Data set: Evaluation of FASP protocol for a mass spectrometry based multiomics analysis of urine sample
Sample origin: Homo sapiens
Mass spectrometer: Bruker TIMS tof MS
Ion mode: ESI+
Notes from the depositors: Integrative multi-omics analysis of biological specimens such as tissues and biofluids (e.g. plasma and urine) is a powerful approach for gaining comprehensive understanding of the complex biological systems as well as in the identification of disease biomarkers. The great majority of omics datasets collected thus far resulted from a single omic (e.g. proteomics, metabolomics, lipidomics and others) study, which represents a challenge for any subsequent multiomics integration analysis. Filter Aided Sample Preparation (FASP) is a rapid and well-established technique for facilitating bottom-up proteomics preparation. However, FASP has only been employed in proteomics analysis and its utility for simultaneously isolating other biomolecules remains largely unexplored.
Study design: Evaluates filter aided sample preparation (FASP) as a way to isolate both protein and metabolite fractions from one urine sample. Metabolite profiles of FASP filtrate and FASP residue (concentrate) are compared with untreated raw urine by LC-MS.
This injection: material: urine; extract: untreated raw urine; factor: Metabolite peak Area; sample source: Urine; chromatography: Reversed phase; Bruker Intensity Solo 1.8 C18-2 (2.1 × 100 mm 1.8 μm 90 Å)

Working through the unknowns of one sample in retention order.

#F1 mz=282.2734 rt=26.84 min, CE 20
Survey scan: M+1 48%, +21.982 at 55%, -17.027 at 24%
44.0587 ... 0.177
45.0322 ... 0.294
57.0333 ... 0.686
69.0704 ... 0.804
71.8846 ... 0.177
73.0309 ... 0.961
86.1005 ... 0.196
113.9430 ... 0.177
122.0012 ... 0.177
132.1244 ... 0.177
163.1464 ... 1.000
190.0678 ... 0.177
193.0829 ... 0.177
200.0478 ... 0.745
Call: Fragments with one fitting formula: 69.0704 C5H9+, 57.0333 C3H5O+, 45.0322 C2H5O+.

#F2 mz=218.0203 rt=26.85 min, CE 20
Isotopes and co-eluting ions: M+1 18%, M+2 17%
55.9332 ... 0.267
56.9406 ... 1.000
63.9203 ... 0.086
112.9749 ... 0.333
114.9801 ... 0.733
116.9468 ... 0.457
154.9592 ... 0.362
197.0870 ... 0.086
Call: Likely inorganic or metal-containing ion.

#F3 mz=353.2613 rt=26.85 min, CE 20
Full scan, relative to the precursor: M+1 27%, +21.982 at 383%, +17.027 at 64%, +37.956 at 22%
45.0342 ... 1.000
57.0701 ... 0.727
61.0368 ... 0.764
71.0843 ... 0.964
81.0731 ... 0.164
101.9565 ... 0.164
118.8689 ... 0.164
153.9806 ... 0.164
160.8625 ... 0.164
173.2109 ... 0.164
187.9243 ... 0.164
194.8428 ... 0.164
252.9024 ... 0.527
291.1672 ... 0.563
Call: Fragments with one fitting formula: 71.0843 C5H11+, 57.0701 C4H9+, 45.0342 C2H5O+.

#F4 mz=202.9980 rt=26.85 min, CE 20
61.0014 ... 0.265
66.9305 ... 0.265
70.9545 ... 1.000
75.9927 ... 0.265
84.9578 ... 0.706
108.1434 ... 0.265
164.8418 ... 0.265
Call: Likely inorganic or metal-containing ion.

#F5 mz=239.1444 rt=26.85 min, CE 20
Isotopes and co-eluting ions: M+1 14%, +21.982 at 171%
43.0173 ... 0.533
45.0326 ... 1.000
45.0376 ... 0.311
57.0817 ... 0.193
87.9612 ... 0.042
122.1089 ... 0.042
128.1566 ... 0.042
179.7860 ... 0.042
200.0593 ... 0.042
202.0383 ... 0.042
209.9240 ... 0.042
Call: Ion C10H23O6+, likely [M+H]+ of C10H22O6; structure open. This scan alone may not settle the call.
Structure candidates for C10H22O6 [M+H]+, most likely first: pentaethylene glycol, OCCOCCOCCOCCOCCO 0.46 | something else 0.54
Assigned peaks: 43.0173 C2H3O+ | 45.0326 C2H5O+

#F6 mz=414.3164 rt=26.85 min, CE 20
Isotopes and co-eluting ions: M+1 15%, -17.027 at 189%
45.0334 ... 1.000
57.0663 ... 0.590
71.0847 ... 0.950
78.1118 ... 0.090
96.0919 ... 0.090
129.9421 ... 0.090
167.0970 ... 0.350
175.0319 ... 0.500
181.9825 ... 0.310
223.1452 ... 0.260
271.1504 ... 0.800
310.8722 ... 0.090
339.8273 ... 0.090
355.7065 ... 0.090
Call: Tentative composition C23H44NO5+. Another ion of the same compound would help confirm this.
Assigned peaks: 45.0334 C2H5O+ | 71.0847 C5H11+ | 223.1452 C17H19+ | 271.1504 C14H23O5+

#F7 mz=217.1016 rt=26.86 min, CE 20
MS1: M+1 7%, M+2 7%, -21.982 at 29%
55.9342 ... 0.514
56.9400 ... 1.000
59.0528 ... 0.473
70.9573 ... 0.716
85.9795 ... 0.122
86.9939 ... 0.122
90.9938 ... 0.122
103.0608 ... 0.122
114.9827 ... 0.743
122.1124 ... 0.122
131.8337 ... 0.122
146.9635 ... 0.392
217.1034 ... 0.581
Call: Likely inorganic or metal-containing ion.

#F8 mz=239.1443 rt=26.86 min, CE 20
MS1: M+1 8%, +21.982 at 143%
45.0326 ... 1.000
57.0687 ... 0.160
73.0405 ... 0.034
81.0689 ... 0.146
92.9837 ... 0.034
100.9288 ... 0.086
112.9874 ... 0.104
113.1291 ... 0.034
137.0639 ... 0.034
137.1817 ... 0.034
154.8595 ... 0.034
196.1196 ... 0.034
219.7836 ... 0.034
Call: Ion C10H23O6+, likely [M+H]+ of C10H22O6; structure open. This scan alone may not settle the call.
Structure candidates for C10H22O6 [M+H]+, most likely first: pentaethylene glycol, OCCOCCOCCOCCOCCO 0.42 | something else 0.58
Assigned peaks: 45.0326 C2H5O+ | 57.0687 C4H9+ | 81.0689 C6H9+

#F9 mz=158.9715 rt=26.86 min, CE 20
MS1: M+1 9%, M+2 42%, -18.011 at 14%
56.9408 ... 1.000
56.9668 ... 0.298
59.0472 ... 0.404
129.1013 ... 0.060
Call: Likely inorganic or metal-containing ion. This scan alone may not settle the call.

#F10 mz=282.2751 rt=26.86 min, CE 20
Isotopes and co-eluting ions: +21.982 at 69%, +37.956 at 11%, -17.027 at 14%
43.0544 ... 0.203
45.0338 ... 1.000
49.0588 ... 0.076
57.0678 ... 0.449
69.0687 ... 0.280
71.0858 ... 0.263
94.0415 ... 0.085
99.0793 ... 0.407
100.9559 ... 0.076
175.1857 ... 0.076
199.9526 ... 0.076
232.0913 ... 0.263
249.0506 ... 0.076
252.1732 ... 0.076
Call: Tentative composition C18H36NO+. This scan alone may not settle the call.
Assigned peaks: 43.0544 C3H7+ | 45.0338 C2H5O+ | 57.0678 C4H9+ | 69.0687 C5H9+ | 71.0858 C5H11+ | 99.0793 C6H11O+

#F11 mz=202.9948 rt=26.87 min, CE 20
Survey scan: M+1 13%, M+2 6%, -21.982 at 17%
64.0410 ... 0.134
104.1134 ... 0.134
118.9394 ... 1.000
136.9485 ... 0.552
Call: Likely inorganic or metal-containing ion.

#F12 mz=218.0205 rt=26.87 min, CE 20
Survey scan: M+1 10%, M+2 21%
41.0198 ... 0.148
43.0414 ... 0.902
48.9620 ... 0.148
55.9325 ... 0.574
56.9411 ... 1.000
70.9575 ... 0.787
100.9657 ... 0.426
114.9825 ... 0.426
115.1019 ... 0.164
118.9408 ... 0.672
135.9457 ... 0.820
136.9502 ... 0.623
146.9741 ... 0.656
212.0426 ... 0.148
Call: Likely inorganic or metal-containing ion.

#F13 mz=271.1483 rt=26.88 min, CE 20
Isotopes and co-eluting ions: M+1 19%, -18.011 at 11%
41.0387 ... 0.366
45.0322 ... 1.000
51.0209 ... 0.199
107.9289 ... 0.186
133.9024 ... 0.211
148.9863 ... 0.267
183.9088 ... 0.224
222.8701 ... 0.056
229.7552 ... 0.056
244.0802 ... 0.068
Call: Fragments with one fitting formula: 45.0322 C2H5O+, 41.0387 C3H5+.

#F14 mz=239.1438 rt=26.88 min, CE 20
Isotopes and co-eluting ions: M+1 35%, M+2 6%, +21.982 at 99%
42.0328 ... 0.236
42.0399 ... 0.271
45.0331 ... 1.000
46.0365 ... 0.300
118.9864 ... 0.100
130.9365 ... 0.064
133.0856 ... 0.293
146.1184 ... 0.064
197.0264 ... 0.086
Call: Fragments with one fitting formula: 146.1184 C7H16NO2+, 45.0331 C2H5O+.

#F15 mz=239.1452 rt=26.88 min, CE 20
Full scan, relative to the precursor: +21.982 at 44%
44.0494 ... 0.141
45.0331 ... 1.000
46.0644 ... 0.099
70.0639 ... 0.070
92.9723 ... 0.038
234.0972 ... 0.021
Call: Ion C10H23O6+, likely [M+H]+ of C10H22O6; structure open. This scan alone may not settle the call.
Structure candidates for C10H22O6 [M+H]+, most likely first: pentaethylene glycol, OCCOCCOCCOCCOCCO 0.46 | something else 0.54
Assigned peaks: 45.0331 C2H5O+
